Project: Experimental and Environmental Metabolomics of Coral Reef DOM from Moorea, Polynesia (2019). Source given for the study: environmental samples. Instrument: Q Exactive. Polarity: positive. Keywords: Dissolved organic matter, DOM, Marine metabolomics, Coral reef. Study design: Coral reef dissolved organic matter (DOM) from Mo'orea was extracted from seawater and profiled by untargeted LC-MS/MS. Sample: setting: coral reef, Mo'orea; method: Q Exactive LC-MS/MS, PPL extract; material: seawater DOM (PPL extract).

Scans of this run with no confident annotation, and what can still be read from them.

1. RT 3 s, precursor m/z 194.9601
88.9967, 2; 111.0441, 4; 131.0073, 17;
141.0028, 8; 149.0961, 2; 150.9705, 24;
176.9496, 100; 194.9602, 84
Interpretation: Neutral losses: H2O to 176.9496, CO2 to 150.9705.

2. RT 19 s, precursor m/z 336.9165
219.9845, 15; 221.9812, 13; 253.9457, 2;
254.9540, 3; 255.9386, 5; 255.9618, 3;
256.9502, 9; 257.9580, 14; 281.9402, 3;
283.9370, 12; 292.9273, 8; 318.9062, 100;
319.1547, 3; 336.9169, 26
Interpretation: Best ion formula, uncertain: C13H7Cl4O2+. What was isolated is the M+2 isotope of that ion.

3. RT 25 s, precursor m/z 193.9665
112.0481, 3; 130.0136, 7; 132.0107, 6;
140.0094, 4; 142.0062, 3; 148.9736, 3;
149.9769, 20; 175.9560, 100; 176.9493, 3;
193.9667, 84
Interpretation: Likely iron adduct ion: FeC7H6O3+.

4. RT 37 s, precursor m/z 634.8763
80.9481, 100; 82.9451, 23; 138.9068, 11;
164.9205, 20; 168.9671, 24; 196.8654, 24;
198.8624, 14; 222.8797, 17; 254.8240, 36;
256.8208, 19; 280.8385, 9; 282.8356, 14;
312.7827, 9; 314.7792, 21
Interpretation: Reads as inorganic or metal-containing ion.

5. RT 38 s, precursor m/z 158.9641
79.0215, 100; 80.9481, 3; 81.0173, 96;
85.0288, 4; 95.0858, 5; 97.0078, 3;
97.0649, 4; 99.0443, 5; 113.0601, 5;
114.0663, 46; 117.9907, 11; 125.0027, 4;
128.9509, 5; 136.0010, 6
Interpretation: Reads as inorganic or metal-containing ion. This scan alone may not settle the call.

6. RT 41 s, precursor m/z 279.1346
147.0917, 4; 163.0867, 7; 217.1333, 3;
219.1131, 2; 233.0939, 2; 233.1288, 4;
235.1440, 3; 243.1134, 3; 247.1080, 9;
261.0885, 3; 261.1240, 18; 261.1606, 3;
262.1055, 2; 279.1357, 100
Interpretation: C14H19N2O4+; most likely C14H18N2O4 as [M+H]+. No structure assigned.
Annotated peaks: 147.0917: C9H11N2+; 163.0867: C9H11N2O+; 217.1333: C13H17N2O+; 219.1131: C12H15N2O2+; 233.1288: C13H17N2O2+; 235.1440: C13H19N2O2+; 243.1134: C14H15N2O2+; 247.1080: C13H15N2O3+; 261.1240: C14H17N2O3+; 279.1357: precursor

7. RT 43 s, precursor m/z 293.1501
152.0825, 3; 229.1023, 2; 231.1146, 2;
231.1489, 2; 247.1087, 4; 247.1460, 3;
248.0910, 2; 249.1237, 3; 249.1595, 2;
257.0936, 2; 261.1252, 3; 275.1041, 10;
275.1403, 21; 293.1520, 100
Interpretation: Neutral losses: H2O to 275.1403, CH4O to 261.1252, C2H6O to 247.1087.

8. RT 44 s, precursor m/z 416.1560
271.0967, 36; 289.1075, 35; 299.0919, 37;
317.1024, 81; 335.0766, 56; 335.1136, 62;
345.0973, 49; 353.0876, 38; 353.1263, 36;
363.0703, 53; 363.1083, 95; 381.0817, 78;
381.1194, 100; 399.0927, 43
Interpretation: C18H26NO10+; most likely C18H22O10 as [M+NH4]+. No structure assigned.
Annotated peaks: 271.0967: C16H15O4+; 289.1075: C16H17O5+; 299.0919: C17H15O5+; 317.1024: C17H17O6+; 335.0766: C16H15O8+; 335.1136: C17H19O7+; 345.0973: C18H17O7+; 353.0876: C16H17O9+; 363.1083: C18H19O8+

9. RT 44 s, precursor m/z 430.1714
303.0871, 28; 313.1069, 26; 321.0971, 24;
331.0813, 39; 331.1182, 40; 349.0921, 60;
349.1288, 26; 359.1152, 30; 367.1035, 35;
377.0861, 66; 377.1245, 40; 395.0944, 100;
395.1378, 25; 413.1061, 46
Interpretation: C19H28NO10+; most likely C19H24O10 as [M+NH4]+. No structure assigned.
Annotated peaks: 303.0871: C16H15O6+; 313.1069: C18H17O5+; 321.0971: C16H17O7+; 331.0813: C17H15O7+; 331.1182: C18H19O6+; 349.0921: C17H17O8+; 349.1288: C18H21O7+; 367.1035: C17H19O9+; 377.1245: C19H21O8+

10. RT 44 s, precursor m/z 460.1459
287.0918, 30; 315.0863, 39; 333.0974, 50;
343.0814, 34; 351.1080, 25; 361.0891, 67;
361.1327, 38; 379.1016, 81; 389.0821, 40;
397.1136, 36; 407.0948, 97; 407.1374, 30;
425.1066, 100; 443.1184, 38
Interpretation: Neutral losses: NH3 to 443.1184.

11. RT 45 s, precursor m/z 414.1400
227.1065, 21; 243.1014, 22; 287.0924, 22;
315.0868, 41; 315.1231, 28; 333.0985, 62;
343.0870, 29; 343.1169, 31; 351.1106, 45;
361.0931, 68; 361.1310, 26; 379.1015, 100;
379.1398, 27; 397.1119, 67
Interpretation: C18H24NO10+; most likely C18H20O10 as [M+NH4]+. No structure assigned.

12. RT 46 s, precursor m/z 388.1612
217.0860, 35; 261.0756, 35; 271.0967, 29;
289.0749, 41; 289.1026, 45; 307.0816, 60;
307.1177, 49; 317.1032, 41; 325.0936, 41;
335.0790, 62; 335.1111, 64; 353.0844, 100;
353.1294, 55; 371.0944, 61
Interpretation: Best ion formula, uncertain: C17H26NO9+. This scan alone may not settle the call.

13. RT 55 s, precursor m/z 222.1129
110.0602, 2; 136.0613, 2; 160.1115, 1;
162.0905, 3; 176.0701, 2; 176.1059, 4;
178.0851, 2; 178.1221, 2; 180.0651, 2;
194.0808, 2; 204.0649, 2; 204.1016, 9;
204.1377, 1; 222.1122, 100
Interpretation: Best ion formula, uncertain: C12H16NO3+.
Annotated peaks: 110.0602: C6H8NO+; 160.1115: C11H14N+; 162.0905: C10H12NO+; 176.0701: C10H10NO2+; 178.1221: C11H16NO+; 180.0651: C9H10NO3+; 194.0808: C10H12NO3+; 204.1016: C12H14NO2+; 222.1122: precursor

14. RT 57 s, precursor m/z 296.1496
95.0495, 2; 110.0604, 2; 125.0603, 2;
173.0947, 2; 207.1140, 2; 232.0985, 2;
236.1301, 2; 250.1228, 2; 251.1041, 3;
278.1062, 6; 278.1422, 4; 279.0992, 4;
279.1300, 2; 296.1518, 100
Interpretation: Fragments with one fitting formula: 110.0604 C6H8NO+, 95.0495 C6H7O+.

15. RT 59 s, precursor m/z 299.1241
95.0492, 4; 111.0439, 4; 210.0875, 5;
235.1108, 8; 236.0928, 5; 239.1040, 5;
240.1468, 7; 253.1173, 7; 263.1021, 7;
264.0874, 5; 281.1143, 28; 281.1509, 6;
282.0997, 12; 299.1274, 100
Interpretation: Neutral losses: H2O to 281.1143, H2O + NH3 to 264.0874, 2 H2O to 263.1021, C2H4O2 to 239.1040. Fragments with one fitting formula: 111.0439 C6H7O2+, 95.0492 C6H7O+.
